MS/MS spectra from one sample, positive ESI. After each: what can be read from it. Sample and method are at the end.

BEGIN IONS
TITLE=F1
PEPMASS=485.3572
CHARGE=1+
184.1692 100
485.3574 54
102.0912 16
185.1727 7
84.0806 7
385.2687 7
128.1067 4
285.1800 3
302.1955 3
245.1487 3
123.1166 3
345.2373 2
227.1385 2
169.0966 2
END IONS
Best ion formula, uncertain: C26H49N2O6+. Observed at 0.6 min.
Ranked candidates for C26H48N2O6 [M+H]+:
  CC1(C)CC(O)CC(C)(C)N1CCOC(=O)CCC(=O)OCCN1C(C)(C)CC(O)CC1(C)C (in silico): 16%
  not listed: 84%
Fragment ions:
  84.0806 C5H10N+
  102.0912 C5H12NO+
  184.1692 C11H22NO+
  385.2687 C20H37N2O5+ (C6H12O lost)
  485.3574 precursor

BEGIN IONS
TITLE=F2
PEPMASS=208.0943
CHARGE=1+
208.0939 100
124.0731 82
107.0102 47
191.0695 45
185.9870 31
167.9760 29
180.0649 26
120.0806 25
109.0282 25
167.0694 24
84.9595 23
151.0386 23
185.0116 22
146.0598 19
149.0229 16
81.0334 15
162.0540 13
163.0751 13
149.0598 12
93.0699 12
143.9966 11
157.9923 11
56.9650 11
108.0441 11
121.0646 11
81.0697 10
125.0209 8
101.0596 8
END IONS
Ion formula C9H15NNaO3+; adduct and structure open. Another ion of the same compound would help confirm this. Observed at 0.7 min.

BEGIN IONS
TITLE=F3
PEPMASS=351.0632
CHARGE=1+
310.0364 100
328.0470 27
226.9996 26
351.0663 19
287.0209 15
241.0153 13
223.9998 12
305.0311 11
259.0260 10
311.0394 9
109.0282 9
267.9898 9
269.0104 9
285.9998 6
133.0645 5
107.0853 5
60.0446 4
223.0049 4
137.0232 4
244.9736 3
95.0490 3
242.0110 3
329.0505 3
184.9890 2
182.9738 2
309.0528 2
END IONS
Likely iron adduct ion: FeC14H19N2O5+. Observed at 0.8 min.

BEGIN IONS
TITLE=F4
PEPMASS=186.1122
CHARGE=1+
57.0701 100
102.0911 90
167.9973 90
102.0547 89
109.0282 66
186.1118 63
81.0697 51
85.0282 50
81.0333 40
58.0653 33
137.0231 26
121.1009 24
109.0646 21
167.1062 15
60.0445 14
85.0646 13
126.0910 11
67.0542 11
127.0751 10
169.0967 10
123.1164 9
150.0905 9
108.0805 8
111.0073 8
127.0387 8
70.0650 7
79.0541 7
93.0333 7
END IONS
Ion C9H16NO3+, likely [M+H]+ of C9H15NO3; structure open. Observed at 0.8 min.
Fragment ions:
  57.0701 C4H9+ (C5H7NO3 lost)
  58.0653 C3H8N+ (C6H8O3 lost)
  60.0445 C2H6NO+ (C7H10O2 lost)
  67.0542 C5H7+ (C4H9NO3 lost)
  70.0650 C4H8N+ (C5H8O3 lost)
  79.0541 C6H7+ (C3H9NO3 lost)
  81.0333 C5H5O+ (C4H11NO2 lost)
  81.0697 C6H9+ (C3H7NO3 lost)
  85.0282 C4H5O2+ (C5H11NO lost)
  85.0646 C5H9O+ (C4H7NO2 lost)
  93.0333 C6H5O+ (C3H11NO2 lost)
  102.0547 C4H8NO2+ (C5H8O lost)
  102.0911 C5H12NO+ (C4H4O2 lost)
  108.0805 C7H10N+ (C2H6O3 lost)
  109.0282 C6H5O2+ (C3H11NO lost)
  109.0646 C7H9O+ (C2H7NO2 lost)
  126.0910 C7H12NO+ (C2H4O2 lost)
  127.0387 C6H7O3+ (C3H9N lost)
  127.0751 C7H11O2+ (C2H5NO lost)
  150.0905 C9H12NO+ (2 H2O lost)
  186.1118 precursor

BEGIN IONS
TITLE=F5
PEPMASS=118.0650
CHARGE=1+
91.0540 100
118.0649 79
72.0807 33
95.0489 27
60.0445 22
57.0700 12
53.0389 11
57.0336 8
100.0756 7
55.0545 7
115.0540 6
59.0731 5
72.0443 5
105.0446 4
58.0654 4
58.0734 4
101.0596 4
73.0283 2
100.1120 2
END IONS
Best ion formula, uncertain: C8H8N+. Likely class: Benzene and substituted derivatives. Observed at 0.8 min.
Fragment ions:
  53.0389 C4H5+ (C4H3N lost)
  91.0540 C7H7+ (HCN lost)
  118.0649 precursor

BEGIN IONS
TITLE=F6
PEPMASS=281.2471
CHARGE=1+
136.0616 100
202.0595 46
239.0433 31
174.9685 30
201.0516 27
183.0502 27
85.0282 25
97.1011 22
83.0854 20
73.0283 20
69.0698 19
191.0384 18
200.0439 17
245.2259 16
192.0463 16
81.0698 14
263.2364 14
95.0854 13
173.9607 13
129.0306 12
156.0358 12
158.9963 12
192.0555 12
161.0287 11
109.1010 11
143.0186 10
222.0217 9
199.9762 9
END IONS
Best ion formula, uncertain: C18H33O2+. Much of the strong signal is not assigned to this ion. Observed at 0.2 min.

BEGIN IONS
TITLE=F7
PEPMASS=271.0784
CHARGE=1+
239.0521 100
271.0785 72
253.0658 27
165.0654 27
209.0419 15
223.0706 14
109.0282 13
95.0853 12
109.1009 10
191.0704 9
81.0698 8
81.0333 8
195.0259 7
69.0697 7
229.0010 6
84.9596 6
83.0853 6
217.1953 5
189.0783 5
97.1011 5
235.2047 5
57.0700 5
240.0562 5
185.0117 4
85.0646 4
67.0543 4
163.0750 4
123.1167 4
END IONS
Ion C10H16NaO7+, likely [M+Na]+ of C10H16O7; structure open. This scan alone may not settle the call. Observed at 0.8 min.
Fragment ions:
  57.0700 C4H9+
  67.0543 C5H7+
  69.0697 C5H9+
  81.0333 C5H5O+ (C5H11NaO6 lost)
  81.0698 C6H9+ (C4H7NaO7 lost)
  83.0853 C6H11+ (C4H5NaO7 lost)
  85.0646 C5H9O+ (C5H7NaO6 lost)
  95.0853 C7H11+ (C3H5NaO7 lost)
  97.1011 C7H13+ (C3H3NaO7 lost)
  109.0282 C6H5O2+ (C4H11NaO5 lost)
  109.1009 C8H13+ (C2H3NaO7 lost)
  195.0259 C7H8NaO5+ (C3H8O2 lost)
  209.0419 C8H10NaO5+ (C2H6O2 lost)
  239.0521 C9H12NaO6+ (CH4O lost)
  271.0785 precursor

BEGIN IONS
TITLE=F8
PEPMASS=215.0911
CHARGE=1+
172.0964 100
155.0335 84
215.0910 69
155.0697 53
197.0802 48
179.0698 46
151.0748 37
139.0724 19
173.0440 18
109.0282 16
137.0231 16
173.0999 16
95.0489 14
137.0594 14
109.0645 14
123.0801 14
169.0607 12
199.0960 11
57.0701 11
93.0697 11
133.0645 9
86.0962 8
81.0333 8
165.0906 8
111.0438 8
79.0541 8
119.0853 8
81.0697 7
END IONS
Ion C10H15O5+, likely [M+H]+ of C10H14O5; structure open. Observed at 0.6 min.
Fragment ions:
  57.0701 C4H9+ (C6H6O5 lost)
  79.0541 C6H7+ (C4H8O5 lost)
  81.0333 C5H5O+ (C5H10O4 lost)
  81.0697 C6H9+ (C4H6O5 lost)
  93.0697 C7H9+ (C3H6O5 lost)
  95.0489 C6H7O+ (C4H8O4 lost)
  109.0282 C6H5O2+ (C4H10O3 lost)
  109.0645 C7H9O+ (C3H6O4 lost)
  111.0438 C6H7O2+ (C4H8O3 lost)
  119.0853 C9H11+ (CH4O5 lost)
  123.0801 C8H11O+ (C2H4O4 lost)
  133.0645 C9H9O+ (CH6O4 lost)
  137.0231 C7H5O3+ (C3H10O2 lost)
  137.0594 C8H9O2+ (C2H6O3 lost)
  151.0748 C9H11O2+ (CH2O2 + H2O lost)
  155.0335 C7H7O4+ (C3H8O lost)
  155.0697 C8H11O3+ (C2H4O2 lost)
  173.0440 C7H9O5+ (C3H6 lost)
  179.0698 C10H11O3+ (2 H2O lost)
  197.0802 C10H13O4+ (H2O lost)
  215.0910 precursor

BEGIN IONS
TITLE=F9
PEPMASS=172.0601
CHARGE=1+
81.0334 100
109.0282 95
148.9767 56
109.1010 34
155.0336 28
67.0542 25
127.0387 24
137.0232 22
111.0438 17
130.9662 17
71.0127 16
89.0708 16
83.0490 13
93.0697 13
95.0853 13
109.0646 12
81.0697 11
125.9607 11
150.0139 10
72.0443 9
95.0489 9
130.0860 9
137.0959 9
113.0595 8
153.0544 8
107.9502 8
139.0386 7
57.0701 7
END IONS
Ion C7H10NO4+, likely [M+NH4]+ of C7H6O4; structure open. Observed at 0.8 min.
Fragment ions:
  57.0701 C4H9+ (C3HNO4 lost)
  67.0542 C5H7+ (C2H3NO4 lost)
  71.0127 C3H3O2+ (C4H7NO2 lost)
  81.0334 C5H5O+ (C2H5NO3 lost)
  81.0697 C6H9+ (CHNO4 lost)
  83.0490 C5H7O+ (C2H3NO3 lost)
  95.0489 C6H7O+ (CH3NO3 lost)
  109.0282 C6H5O2+ (CH5NO2 lost)
  111.0438 C6H7O2+ (CH3NO2 lost)
  113.0595 C6H9O2+ (CHNO2 lost)
  127.0387 C6H7O3+ (CH3NO lost)
  137.0232 C7H5O3+ (H2O + NH3 lost)
  155.0336 C7H7O4+ (NH3 lost)

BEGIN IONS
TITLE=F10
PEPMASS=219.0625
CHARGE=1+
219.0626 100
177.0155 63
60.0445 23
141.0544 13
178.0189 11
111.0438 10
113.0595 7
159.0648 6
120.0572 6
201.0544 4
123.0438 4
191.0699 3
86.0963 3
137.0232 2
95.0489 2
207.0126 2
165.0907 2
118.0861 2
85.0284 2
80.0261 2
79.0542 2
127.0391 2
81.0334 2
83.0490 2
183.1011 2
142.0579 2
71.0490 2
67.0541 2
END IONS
Ion C10H12NaO4+, likely [M+Na]+ of C10H12O4; structure open. This scan alone may not settle the call. Observed at 0.4 min.
Fragment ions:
  111.0438 C6H7O2+ (C4H5NaO2 lost)
  113.0595 C6H9O2+ (C4H3NaO2 lost)
  123.0438 C7H7O2+ (C3H5NaO2 lost)
  141.0544 C7H9O3+ (C3H3NaO lost)
  159.0648 C7H11O4+ (C3HNa lost)
  177.0155 C7H6NaO4+ (C3H6 lost)
  219.0626 precursor

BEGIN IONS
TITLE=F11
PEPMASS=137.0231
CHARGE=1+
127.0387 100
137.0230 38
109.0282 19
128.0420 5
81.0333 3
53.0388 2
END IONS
Ion formula C7H5O3+; adduct and structure open. Observed at 0.3 min.

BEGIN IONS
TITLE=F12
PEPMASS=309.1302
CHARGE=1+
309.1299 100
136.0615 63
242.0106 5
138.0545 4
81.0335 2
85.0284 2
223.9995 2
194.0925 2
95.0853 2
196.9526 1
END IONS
Ion C12H17N6O4+, likely [M+H]+ of C12H16N6O4; structure open. Observed at 0.5 min.
Ranked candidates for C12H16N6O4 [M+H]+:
  NECA, CCNC(=O)C1OC(n2cnc3c(N)ncnc32)C(O)C1O: 27%
  CC(=N)OCC1OC(n2cnc3c(N)ncnc32)C(O)C1O (in silico): 3%
  not listed: 70%
Fragment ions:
  136.0615 C5H6N5+ (C7H11NO4 lost)
  138.0545 C7H8NO2+ (C5H9N5O2 lost)
  309.1299 precursor

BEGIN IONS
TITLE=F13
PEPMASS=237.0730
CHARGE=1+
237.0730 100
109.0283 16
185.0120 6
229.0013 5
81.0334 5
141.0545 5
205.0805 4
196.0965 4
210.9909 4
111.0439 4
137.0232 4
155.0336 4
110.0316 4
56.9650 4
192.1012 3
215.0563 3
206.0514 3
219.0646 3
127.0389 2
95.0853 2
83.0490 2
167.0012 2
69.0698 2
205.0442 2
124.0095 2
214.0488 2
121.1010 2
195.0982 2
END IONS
Best ion formula, uncertain: C10H14NaO5+. This scan alone may not settle the call. Observed at 0.7 min.

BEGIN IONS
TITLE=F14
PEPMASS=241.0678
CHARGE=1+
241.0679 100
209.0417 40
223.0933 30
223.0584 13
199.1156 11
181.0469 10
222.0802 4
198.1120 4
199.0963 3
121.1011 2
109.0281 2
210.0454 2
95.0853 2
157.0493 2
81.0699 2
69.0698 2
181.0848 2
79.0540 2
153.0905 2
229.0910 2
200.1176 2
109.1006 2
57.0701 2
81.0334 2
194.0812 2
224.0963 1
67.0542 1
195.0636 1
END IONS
Ion C9H14NaO6+, likely [M+Na]+ of C9H14O6; structure open. Observed at 0.7 min.

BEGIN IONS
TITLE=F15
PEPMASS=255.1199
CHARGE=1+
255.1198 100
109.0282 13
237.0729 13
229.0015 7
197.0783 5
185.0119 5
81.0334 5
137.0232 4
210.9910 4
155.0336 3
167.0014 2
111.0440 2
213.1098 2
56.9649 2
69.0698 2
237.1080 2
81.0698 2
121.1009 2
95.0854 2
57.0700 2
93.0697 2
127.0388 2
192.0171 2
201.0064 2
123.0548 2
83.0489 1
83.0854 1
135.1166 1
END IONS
Best ion formula, uncertain: C11H20NaO5+. Another ion of the same compound would help confirm this. Observed at 0.8 min.

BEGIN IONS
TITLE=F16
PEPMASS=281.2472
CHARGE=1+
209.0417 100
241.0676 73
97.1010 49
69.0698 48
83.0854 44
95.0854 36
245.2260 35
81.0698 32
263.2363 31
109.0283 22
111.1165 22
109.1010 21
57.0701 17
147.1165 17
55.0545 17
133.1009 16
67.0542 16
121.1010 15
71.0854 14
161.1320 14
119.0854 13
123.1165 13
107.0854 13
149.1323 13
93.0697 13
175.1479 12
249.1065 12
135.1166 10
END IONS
Ion formula C18H33O2+; adduct and structure open. Likely class: Fatty Acyls. Observed at 0.8 min.
Fragment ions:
  55.0545 C4H7+
  57.0701 C4H9+
  67.0542 C5H7+
  69.0698 C5H9+
  71.0854 C5H11+
  81.0698 C6H9+
  83.0854 C6H11+ (C12H22O2 lost)
  93.0697 C7H9+ (C11H24O2 lost)
  95.0854 C7H11+ (C11H22O2 lost)
  97.1010 C7H13+ (C11H20O2 lost)
  107.0854 C8H11+ (C10H22O2 lost)
  109.1010 C8H13+ (C10H20O2 lost)
  111.1165 C8H15+ (C10H18O2 lost)
  119.0854 C9H11+ (C9H22O2 lost)
  121.1010 C9H13+ (C9H20O2 lost)
  123.1165 C9H15+ (C9H18O2 lost)
  133.1009 C10H13+ (C8H20O2 lost)
  135.1166 C10H15+ (C8H18O2 lost)
  147.1165 C11H15+ (C7H18O2 lost)
  149.1323 C11H17+ (C7H16O2 lost)
  245.2260 C18H29+ (2 H2O lost)
  263.2363 C18H31O+ (H2O lost)

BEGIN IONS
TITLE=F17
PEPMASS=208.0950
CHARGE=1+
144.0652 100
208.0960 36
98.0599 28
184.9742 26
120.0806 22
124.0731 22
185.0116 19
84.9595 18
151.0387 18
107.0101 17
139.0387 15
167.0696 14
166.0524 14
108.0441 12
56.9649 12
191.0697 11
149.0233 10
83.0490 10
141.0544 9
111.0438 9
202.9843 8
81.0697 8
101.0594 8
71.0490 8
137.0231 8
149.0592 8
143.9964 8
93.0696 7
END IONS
Mass differences fit NH3 to 191.0697. Fragments with one fitting formula: 144.0652 C6H10NO3+, 141.0544 C7H9O3+, 139.0387 C7H7O3+, 120.0806 C8H10N+, 111.0438 C6H7O2+, 108.0441 C6H6NO+, 101.0594 C5H9O2+, 98.0599 C5H8NO+, 93.0696 C7H9+, 83.0490 C5H7O+, 81.0697 C6H9+, 71.0490 C4H7O+. Possible markers: 120.0806 (phenylalanine immonium). No confident formula. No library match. Observed at 0.4 min.

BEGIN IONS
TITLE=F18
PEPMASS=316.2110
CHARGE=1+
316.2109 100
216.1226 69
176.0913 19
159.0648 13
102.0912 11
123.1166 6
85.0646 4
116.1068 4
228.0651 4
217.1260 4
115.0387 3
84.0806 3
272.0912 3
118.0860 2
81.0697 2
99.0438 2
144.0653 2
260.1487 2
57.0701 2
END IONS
Tentatively COC(=O)CCC(=O)OCCN1C(C)(C)CC(O)CC1(C)C (C16H29NO5, [M+H]+). Observed at 0.3 min.
Ranked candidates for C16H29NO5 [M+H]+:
  COC(=O)CCC(=O)OCCN1C(C)(C)CC(O)CC1(C)C: 65%
  C=C(CC(=O)OC)OOCCN1C(C)(C)CC(O)CC1(C)C: 6%
  COC(=O)CCC(=O)OCCN1C(C)(C)CCC(O)C1(C)C: 3%
  not listed: 26%
Fragment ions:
  84.0806 C5H10N+
  85.0646 C5H9O+
  102.0912 C5H12NO+
  115.0387 C5H7O3+
  116.1068 C6H14NO+
  123.1166 C9H15+ (C7H15NO5 lost)
  159.0648 C7H11O4+ (C9H19NO lost)
  176.0913 C7H14NO4+ (C9H16O lost)
  216.1226 C10H18NO4+ (C6H12O lost)
  316.2109 precursor

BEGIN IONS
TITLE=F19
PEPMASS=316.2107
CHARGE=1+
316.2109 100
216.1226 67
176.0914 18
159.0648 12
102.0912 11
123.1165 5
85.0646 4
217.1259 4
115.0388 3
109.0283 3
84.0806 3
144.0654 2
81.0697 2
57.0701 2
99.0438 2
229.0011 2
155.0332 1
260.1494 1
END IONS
Tentatively COC(=O)CCC(=O)OCCN1C(C)(C)CC(O)CC1(C)C (C16H29NO5, [M+H]+). Observed at 0.7 min.
Ranked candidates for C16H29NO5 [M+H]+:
  COC(=O)CCC(=O)OCCN1C(C)(C)CC(O)CC1(C)C: 65%
  C=C(CC(=O)OC)OOCCN1C(C)(C)CC(O)CC1(C)C: 6%
  COC(=O)CCC(=O)OCCN1C(C)(C)CCC(O)C1(C)C: 3%
  not listed: 26%
Fragment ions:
  85.0646 C5H9O+
  102.0912 C5H12NO+
  109.0283 C6H5O2+
  115.0388 C5H7O3+
  123.1165 C9H15+ (C7H15NO5 lost)
  159.0648 C7H11O4+ (C9H19NO lost)
  176.0914 C7H14NO4+ (C9H16O lost)
  216.1226 C10H18NO4+ (C6H12O lost)
  316.2109 precursor

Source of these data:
Source: Alternaria
Acquired on: Q Exactive
Extract: ethyl acetate
Time: 3 weeks
Material: fungal culture extract
Method: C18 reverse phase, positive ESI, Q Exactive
Title: Chemical and Genetic Fungal Diversity
Tags: LCMS, ALTERNARIA
